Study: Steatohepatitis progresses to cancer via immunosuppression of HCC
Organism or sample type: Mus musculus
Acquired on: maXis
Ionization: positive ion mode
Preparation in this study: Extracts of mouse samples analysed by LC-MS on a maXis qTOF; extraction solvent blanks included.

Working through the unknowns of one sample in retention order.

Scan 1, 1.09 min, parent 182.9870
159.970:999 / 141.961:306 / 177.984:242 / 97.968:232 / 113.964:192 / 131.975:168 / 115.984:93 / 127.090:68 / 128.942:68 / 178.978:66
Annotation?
Reads as inorganic or metal-containing ion. Confidence 0.80.

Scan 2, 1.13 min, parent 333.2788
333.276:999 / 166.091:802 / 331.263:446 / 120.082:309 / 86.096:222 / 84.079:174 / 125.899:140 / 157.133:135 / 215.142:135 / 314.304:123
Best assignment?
Fragments with one fitting formula: 86.096 C5H12N+, 84.079 C5H10N+. Commonly read as 86.096 (leucine or isoleucine immonium), 84.079 (lysine or pipecolate immonium), though other structures fit. No formula scored well. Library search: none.

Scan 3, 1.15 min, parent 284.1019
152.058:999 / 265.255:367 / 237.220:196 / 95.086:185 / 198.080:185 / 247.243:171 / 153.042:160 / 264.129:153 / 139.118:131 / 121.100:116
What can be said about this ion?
Ion formula C10H14N5O5+; adduct and structure open. This scan alone may not settle the call.
